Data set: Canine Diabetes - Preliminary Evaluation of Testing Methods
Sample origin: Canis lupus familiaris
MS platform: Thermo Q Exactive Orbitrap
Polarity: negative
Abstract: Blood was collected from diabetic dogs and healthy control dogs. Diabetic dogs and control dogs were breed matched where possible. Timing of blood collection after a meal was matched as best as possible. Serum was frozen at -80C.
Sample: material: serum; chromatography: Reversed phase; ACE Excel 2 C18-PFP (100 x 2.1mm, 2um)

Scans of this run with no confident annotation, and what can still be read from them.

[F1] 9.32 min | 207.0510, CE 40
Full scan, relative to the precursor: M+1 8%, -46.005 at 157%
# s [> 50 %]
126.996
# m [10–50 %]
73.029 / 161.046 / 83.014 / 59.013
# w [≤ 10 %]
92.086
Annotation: Composition C7H11O7-; not identified further. Much of the strong signal is not assigned to this ion.

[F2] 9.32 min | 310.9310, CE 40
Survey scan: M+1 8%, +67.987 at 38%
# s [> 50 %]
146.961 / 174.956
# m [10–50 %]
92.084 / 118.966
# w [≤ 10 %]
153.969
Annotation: Likely inorganic or metal-containing ion.

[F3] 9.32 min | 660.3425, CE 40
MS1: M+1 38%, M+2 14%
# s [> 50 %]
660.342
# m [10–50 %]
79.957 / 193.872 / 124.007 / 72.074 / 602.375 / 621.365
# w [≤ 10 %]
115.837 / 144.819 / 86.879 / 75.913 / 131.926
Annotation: Best ion formula, uncertain: C32H54NO11S-. This scan alone may not settle the call.

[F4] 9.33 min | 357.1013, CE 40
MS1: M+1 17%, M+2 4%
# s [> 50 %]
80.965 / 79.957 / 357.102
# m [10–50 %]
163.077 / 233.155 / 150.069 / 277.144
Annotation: [M-H]- of C16H22O7S; best candidate, uncertain: Cc1c(C)c2c(c(C)c1OS(=O)(=O)O)CCC(C)(CCC(=O)O)O2.
Fragment ions: m/z 80.965 HO3S-; m/z 150.069 C9H10O2-•; m/z 163.077 C10H11O2-; m/z 233.155 C15H21O2-; m/z 277.144 C16H21O4- (SO3 lost); m/z 357.102 C16H21O7S- (precursor)
Structure candidates for C16H22O7S [M-H]-, most likely first: Cc1c(C)c2c(c(C)c1OS(=O)(=O)O)CCC(C)(CCC(=O)O)O2 0.63; Cc1c(C)c(OS(=O)(=O)O)c(C)c(CCC2(C)CCC(=O)O2)c1O 0.09; none of these 0.28

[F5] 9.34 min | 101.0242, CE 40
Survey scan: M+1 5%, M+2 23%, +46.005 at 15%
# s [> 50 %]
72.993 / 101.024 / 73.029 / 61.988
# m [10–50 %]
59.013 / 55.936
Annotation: Best ion formula, uncertain: C4H5O3-.
Fragment ions: m/z 59.013 C2H3O2- (C2H2O lost); m/z 72.993 C2HO3- (C2H4 lost); m/z 73.029 C3H5O2- (CO lost); m/z 101.024 C4H5O3- (precursor)

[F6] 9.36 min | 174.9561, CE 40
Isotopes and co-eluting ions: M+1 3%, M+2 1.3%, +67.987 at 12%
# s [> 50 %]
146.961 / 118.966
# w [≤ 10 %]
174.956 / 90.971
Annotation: Likely calcium adduct ion: CaC3H3O6-.

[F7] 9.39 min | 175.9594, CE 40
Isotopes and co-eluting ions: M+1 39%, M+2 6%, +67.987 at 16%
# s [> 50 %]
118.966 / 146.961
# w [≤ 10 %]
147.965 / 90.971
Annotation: Likely inorganic or metal-containing ion.

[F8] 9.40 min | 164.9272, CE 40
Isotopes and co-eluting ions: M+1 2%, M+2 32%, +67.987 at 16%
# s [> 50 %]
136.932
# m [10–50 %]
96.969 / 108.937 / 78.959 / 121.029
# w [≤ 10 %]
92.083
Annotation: Likely inorganic or metal-containing ion.

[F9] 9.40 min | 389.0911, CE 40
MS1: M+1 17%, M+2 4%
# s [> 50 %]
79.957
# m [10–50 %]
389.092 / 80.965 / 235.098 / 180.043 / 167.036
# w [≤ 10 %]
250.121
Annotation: Best ion formula, uncertain: C16H21O9S-.
Fragment ions: m/z 80.965 HO3S-; m/z 167.036 C8H7O4-; m/z 180.043 C9H8O4-•; m/z 235.098 C13H15O4-; m/z 389.092 C16H21O9S- (precursor)

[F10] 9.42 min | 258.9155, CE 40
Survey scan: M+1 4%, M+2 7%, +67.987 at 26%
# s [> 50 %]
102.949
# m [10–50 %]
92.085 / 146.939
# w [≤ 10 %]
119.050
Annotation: Likely inorganic or metal-containing ion. This scan alone may not settle the call.

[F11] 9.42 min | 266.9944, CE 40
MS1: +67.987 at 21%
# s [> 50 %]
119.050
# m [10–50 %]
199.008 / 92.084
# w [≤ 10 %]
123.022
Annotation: C9H8NaO6S-; most likely C8H8O4S as [M-H+HCOONa]-. No structure assigned. This ion alone may not settle the call.
Fragment ions: m/z 119.050 C8H7O-; m/z 199.008 C8H7O4S- (CHNaO2 lost)

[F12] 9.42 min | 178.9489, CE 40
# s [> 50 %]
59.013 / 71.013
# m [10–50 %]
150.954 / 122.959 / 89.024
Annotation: Formula: undetermined. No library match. The spectrum may be mixed.

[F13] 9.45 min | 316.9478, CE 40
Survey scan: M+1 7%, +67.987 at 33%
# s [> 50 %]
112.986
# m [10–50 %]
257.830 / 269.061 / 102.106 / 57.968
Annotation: Likely inorganic or metal-containing ion.

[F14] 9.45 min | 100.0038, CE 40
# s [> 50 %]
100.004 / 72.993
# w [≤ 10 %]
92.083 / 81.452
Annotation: C3H2NO3-; most likely C3H3NO3 as [M-H]-. No structure assigned.
Fragment ions: m/z 72.993 C2HO3- (HCN lost); m/z 100.004 C3H2NO3- (precursor)
Structure candidates for C3H3NO3 [M-H]-, most likely first: 4-hydroxy-2H-1,2-oxazol-5-one, O=c1o[nH]cc1O 0.11; 2-cyano-2-hydroxyacetic acid, N#CC(O)C(=O)O (in silico) 0.07; 1,3-oxazole-4,5-diol, Oc1ncoc1O 0.04; none of these 0.78

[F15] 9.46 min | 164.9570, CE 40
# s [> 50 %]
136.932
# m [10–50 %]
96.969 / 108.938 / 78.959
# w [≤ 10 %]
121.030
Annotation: Likely inorganic or metal-containing ion. The spectrum may be mixed.

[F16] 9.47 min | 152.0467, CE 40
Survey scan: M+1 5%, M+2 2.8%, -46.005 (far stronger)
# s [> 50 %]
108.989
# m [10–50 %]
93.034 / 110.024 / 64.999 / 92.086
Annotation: Composition C6H6N3O2-; not identified further. This ion alone may not settle the call. Much of the strong signal is not assigned to this ion.

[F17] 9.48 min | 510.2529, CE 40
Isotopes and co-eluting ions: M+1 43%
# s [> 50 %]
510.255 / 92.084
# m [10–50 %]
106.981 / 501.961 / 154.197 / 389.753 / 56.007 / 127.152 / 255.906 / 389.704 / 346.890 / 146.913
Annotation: Composition C26H40NO7S-; not identified further. This scan alone may not settle the call. Much of the strong signal is not assigned to this ion.

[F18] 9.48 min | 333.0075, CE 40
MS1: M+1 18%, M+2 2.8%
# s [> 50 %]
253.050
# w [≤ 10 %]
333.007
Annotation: C15H9O7S-; most likely C15H10O7S as [M-H]-. No structure assigned.
Fragment ions: m/z 253.050 C15H9O4- (SO3 lost); m/z 333.007 C15H9O7S- (precursor)
Structure candidates for C15H10O7S [M-H]-, most likely first: (5-hydroxy-4-oxo-2-phenylchromen-7-yl) hydrogen sulfate, O=c1cc(-c2ccccc2)oc2cc(OS(=O)(=O)O)cc(O)c12 0.28; O=c1c(O)c(-c2cccc(OS(=O)(=O)O)c2)oc2ccccc12 0.06; (8-hydroxy-4-oxo-2-phenylchromen-7-yl) hydrogen sulfate, O=c1cc(-c2ccccc2)oc2c(O)c(OS(=O)(=O)O)ccc12 0.06; Daidzein 4'-sulfate, O=c1c(-c2ccc(OS(=O)(=O)O)cc2)coc2cc(O)ccc12 0.05; none of these 0.55

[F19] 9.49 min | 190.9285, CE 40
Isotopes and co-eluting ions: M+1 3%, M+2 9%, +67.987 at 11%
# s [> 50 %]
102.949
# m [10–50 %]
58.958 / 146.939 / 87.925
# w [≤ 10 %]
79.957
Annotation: Likely inorganic or metal-containing ion.

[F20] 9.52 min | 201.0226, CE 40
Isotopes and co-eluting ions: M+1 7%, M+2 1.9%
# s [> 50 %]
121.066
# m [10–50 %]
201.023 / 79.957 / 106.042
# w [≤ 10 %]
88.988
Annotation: C8H9O4S-; most likely C8H10O4S as [M-H]-. No structure assigned. Likely class: Organic sulfuric acids and derivatives. This scan alone may not settle the call.
Fragment ions: m/z 88.988 C2HO4-; m/z 106.042 C7H6O-•; m/z 121.066 C8H9O- (SO3 lost); m/z 201.023 C8H9O4S- (precursor)
Structure candidates for C8H10O4S [M-H]-, most likely first: 4-ethylphenyl hydrogen sulfate, CCc1ccc(OS(=O)(=O)O)cc1 0.15; 3-ethylphenyl sulfate, CCc1cccc(OS(=O)(=O)O)c1 0.07; (3,4-dimethylphenyl) hydrogen sulfate, Cc1ccc(OS(=O)(=O)O)cc1C (in silico) 0.04; none of these 0.74

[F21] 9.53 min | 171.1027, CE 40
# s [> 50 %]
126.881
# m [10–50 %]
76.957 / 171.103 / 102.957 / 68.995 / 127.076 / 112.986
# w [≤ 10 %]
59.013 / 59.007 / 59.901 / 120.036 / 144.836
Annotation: Best ion formula, uncertain: C9H15O3-. The call may need more than this one scan. Much of the strong signal is not assigned to this ion. The spectrum may be mixed.

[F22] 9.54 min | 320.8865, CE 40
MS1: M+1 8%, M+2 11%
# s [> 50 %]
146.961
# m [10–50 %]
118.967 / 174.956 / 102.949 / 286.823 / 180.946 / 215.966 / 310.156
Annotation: Likely inorganic or metal-containing ion.

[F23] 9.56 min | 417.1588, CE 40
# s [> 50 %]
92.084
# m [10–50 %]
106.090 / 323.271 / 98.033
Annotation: Composition C19H29O8S-; not identified further. This scan alone may not settle the call. Much of the strong signal is not assigned to this ion.

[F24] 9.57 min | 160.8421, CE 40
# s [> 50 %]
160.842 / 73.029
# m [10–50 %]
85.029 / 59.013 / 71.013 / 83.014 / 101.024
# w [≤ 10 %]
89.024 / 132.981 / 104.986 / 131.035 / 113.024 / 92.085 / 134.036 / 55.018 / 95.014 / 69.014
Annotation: Formula: undetermined. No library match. The spectrum may be mixed.

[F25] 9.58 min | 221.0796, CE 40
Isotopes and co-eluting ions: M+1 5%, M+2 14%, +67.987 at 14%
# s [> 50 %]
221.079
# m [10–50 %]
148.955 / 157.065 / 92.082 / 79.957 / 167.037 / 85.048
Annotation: Composition C10H14NaO4-; not identified further. This ion alone may not settle the call.
